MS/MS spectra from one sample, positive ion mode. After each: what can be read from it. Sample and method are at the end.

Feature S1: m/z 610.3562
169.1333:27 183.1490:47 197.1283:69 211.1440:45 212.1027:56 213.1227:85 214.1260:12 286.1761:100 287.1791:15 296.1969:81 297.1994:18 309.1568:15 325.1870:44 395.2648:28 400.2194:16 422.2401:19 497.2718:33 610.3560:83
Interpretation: Fragments with one fitting formula: 169.1333 C9H17N2O+. Formula candidates: C28H48N7O8+, score 0.20. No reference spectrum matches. Elutes at 217 s.

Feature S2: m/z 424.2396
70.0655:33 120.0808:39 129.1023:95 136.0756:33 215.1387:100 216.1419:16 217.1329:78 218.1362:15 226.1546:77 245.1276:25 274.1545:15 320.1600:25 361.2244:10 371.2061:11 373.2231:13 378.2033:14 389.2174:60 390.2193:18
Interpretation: Fragments with one fitting formula: 136.0756 C8H10NO+, 129.1023 C6H13N2O+, 120.0808 C8H10N+, 70.0655 C4H8N+. Formula candidates: C16H34N5O8+, score 0.09. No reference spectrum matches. Elutes at 227 s.

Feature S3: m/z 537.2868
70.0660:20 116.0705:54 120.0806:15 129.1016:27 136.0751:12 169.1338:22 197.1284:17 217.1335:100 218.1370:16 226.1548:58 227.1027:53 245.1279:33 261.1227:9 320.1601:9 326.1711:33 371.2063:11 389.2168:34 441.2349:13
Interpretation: Fragments with one fitting formula: 169.1338 C9H17N2O+, 120.0806 C8H10N+, 116.0705 C5H10NO2+. Formula candidates: C21H41N6O10+, score 0.09. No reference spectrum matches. Elutes at 230 s.

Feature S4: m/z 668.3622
184.1086:11[C8H14N3O2+] 195.0781:8 201.1246:8 212.1032:54[C9H14N3O3+] 217.1329:14[C13H17N2O+] 229.1547:98[C11H21N2O3+] 230.1572:14 243.1324:14[C9H17N5O3+•] 244.1301:11[C11H14N7+] 245.1129:100[C10H17N2O5+] 280.1284:15[C13H18N3O4+] 310.2122:8[C16H28N3O3+] 326.2069:9[C16H28N3O4+] 343.1983:11 356.2173:10[C17H30N3O5+] 440.2497:54 441.2551:16 622.0271:30
Interpretation: Likely formula C30H49N7O10 ([M+H]+, ion C30H50N7O10+). Elutes at 231 s.

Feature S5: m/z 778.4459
213.1231:19[C10H17N2O3+] 226.1182:23[C10H16N3O3+] 229.1539:15[C11H21N2O3+] 326.2076:91 327.2103:18 340.1619:71 341.1635:13 408.2230:6 425.2514:30 436.2203:7 453.2460:100 454.2469:25 538.3343:28 539.3372:9 550.2998:12 566.3296:73 567.3335:21 778.4455:84[C36H60N9O10+ (precursor)]
Interpretation: Tentatively CCC(C)C(NC(=O)C(CC(N)=O)NC(=O)C(CCC(N)=O)NC(=O)C1CCCN1C(=O)C(N)CC(C)C)C(=O)N1CCCC1C(=O)N1CCCC1C(=O)O or a related isomer (C36H59N9O10, [M+H]+). Class: Polypeptides. Elutes at 232 s.
Structure candidates for C36H59N9O10 [M+H]+, most likely first: CCC(C)C(NC(=O)C(CC(N)=O)NC(=O)C(CCC(N)=O)NC(=O)C1CCCN1C(=O)C(N)CC(C)C)C(=O)N1CCCC1C(=O)N1CCCC1C(=O)O: 41%; not listed: 59%

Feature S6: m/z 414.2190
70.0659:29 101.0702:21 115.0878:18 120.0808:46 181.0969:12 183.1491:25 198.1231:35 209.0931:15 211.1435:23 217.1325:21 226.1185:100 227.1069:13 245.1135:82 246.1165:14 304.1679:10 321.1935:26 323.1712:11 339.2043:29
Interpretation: Fragments with one fitting formula: 120.0808 C8H10N+, 101.0702 C4H9N2O+. No confident formula. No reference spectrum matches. Elutes at 237 s.

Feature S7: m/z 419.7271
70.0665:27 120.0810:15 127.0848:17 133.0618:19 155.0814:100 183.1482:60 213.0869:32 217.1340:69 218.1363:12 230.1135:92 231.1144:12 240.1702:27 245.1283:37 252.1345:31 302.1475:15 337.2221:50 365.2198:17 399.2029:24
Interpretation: Fragments with one fitting formula: 155.0814 C7H11N2O2+, 120.0810 C8H10N+. No confident formula. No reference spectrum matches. Elutes at 237 s.

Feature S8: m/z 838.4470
183.1485:7[C10H19N2O+] 217.1323:7 230.1131:25[C9H16N3O4+] 245.1292:10[C14H17N2O2+] 252.1343:8[C12H18N3O3+] 337.2238:46[C17H29N4O3+] 338.2282:12 365.2189:54 366.2212:12 399.2028:8 523.2558:9[C28H35N4O6+] 577.2983:8 581.3445:7 594.3248:100 595.3281:30 609.3389:24 610.3449:12 838.4444:99[C41H60N9O10+ (precursor)]
Interpretation: Tentatively CCC(C)C(NC(=O)C1CCCN1C(=O)CNC(=O)C1CCCN1C(=O)C(Cc1ccccc1)NC(=O)C1CCCN1)C(=O)N1CCCC1C(=O)NC(CC(N)=O)C(=O)O or a related isomer (C41H59N9O10, [M+H]+). Class: Peptidomimetics. Elutes at 237 s.
Structure candidates for C41H59N9O10 [M+H]+, most likely first: CCC(C)C(NC(=O)C1CCCN1C(=O)CNC(=O)C1CCCN1C(=O)C(Cc1ccccc1)NC(=O)C1CCCN1)C(=O)N1CCCC1C(=O)NC(CC(N)=O)C(=O)O: 52%; CC(C)CC(NC(=O)C1CCCN1C(=O)CNC(=O)C1CCCN1C(=O)C(Cc1ccccc1)NC(=O)C1CCCN1)C(=O)N1CCCC1C(=O)NC(CC(N)=O)C(=O)O (in silico): 5%; not listed: 43%

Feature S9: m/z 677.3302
116.0711:9[C5H10NO2+] 120.0801:11[C8H10N+] 136.0755:8[C8H10NO+] 155.0818:13[C7H11N2O2+] 173.0920:24[C7H13N2O3+] 217.1338:6[C13H17N2O+] 233.1286:19[C13H17N2O2+] 245.1277:9[C14H17N2O2+] 261.1230:27[C14H17N2O3+] 262.1236:5 270.1445:100[C12H20N3O4+] 271.1483:16 390.1800:5[C23H24N3O3+] 408.1925:14[C23H26N3O4+] 409.1969:5 417.2120:16[C21H29N4O5+] 514.2642:5[C26H36N5O6+] 677.3290:59[C35H45N6O8+ (precursor)]
Interpretation: [M+H]+ of C35H44N6O8; probably NC(Cc1ccc(O)cc1)C(=O)N1CCCC1C(=O)NC(Cc1ccccc1)C(=O)N1CCCC1C(=O)NCC(=O)N1CCCC1C(=O)O or a near isomer. Class: Carboxylic acids and derivatives. Elutes at 239 s.
Structure candidates for C35H44N6O8 [M+H]+, most likely first: NC(Cc1ccc(O)cc1)C(=O)N1CCCC1C(=O)NC(Cc1ccccc1)C(=O)N1CCCC1C(=O)NCC(=O)N1CCCC1C(=O)O: 72%; not listed: 28%

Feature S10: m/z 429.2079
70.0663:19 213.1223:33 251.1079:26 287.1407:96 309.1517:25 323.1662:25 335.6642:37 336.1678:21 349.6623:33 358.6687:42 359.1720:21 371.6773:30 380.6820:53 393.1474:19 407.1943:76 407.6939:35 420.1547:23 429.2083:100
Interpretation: No confident formula. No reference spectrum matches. Elutes at 240 s.

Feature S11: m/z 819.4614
169.1335:6[C9H17N2O+] 197.1283:4 213.1233:100[C10H17N2O3+] 214.1264:12 296.1965:4[C15H26N3O3+] 310.1397:8 312.1919:5 381.2135:15 382.2185:4 409.2090:45 410.2121:10 480.2827:13 481.2863:3 508.2772:57[C24H38N5O7+] 509.2804:16 510.2811:3 607.3450:27 608.3489:11
Interpretation: Ion formula probably C39H63N8O11+. Elutes at 240 s.

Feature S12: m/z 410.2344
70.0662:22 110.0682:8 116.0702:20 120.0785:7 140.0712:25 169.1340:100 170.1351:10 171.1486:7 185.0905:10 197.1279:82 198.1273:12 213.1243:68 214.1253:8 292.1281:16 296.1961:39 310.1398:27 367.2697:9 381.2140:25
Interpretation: Fragments with one fitting formula: 169.1340 C9H17N2O+, 116.0702 C5H10NO2+. No confident formula. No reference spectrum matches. Elutes at 241 s.

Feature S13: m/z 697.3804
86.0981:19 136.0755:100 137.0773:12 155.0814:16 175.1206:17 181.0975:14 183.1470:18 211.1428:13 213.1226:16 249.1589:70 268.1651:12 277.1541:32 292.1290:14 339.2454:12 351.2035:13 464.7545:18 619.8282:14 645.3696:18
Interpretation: Fragments with one fitting formula: 155.0814 C7H11N2O2+, 136.0755 C8H10NO+. No confident formula. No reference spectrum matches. Elutes at 264 s.

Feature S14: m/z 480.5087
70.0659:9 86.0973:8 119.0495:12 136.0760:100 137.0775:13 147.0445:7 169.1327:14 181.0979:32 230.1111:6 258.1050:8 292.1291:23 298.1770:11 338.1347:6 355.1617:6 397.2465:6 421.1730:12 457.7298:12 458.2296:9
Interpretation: Fragments with one fitting formula: 136.0760 C8H10NO+. No confident formula. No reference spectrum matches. Elutes at 293 s.

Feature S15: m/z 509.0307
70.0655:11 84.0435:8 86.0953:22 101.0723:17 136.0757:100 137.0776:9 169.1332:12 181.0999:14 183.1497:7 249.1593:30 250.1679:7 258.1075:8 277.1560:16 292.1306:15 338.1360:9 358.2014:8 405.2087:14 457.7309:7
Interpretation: Fragments with one fitting formula: 169.1332 C9H17N2O+, 136.0757 C8H10NO+, 70.0655 C4H8N+. No confident formula. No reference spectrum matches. Elutes at 297 s.

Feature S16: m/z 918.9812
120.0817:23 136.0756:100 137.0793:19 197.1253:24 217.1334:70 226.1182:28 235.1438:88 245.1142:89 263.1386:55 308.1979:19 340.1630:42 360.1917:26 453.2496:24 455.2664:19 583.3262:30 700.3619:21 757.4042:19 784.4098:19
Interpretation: Fragments with one fitting formula: 136.0756 C8H10NO+. No confident formula. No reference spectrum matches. Elutes at 304 s.

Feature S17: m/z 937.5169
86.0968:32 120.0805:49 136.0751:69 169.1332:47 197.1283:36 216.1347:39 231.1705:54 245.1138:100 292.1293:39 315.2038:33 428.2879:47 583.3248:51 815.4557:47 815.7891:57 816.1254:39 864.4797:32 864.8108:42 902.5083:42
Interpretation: Fragments with one fitting formula: 169.1332 C9H17N2O+, 120.0805 C8H10N+, 86.0968 C5H12N+. No confident formula. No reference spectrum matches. Elutes at 306 s.

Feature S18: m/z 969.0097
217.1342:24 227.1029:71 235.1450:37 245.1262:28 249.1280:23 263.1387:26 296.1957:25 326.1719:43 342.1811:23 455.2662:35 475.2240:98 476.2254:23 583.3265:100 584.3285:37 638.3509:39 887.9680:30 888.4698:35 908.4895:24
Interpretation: No confident formula. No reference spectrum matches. Elutes at 309 s.

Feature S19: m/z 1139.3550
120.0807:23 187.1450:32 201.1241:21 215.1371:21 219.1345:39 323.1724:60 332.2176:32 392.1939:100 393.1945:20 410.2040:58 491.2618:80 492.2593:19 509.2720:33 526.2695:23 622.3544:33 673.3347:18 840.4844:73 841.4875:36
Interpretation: Fragments with one fitting formula: 120.0807 C8H10N+. No confident formula. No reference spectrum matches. Elutes at 320 s.

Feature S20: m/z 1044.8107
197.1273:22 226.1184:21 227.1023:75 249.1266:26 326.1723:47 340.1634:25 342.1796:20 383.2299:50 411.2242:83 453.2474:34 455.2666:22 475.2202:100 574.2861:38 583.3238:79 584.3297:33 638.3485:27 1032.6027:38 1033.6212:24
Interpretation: No confident formula. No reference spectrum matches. Elutes at 327 s.

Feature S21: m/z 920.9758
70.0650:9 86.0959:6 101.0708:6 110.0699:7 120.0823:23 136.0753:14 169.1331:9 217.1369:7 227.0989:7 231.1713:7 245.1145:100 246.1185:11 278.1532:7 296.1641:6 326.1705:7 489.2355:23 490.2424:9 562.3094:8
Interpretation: Fragments with one fitting formula: 169.1331 C9H17N2O+, 136.0753 C8H10NO+, 101.0708 C4H9N2O+, 86.0959 C5H12N+, 70.0650 C4H8N+. No confident formula. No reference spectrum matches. Elutes at 335 s.

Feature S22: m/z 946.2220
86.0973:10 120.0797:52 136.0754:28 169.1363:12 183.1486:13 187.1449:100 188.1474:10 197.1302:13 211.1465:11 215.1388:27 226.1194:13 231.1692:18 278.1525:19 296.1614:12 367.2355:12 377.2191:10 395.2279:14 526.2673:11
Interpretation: Fragments with one fitting formula: 136.0754 C8H10NO+. No confident formula. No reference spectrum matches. Elutes at 340 s.

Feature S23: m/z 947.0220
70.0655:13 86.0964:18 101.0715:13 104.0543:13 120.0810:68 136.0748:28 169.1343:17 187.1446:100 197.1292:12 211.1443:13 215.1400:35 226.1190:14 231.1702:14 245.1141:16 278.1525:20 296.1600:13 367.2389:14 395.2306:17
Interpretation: Fragments with one fitting formula: 120.0810 C8H10N+, 101.0715 C4H9N2O+, 86.0964 C5H12N+, 70.0655 C4H8N+. No confident formula. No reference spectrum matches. Elutes at 343 s.

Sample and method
Source given for the study: food metagenome
Mass spectrometer: maXis
Preparation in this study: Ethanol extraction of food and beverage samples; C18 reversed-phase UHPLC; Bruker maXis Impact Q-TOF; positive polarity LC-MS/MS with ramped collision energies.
Extract: ethanol
Method: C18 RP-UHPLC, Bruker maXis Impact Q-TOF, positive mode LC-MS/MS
Material: food and beverage
Title: Global Foodomics dataset 3500
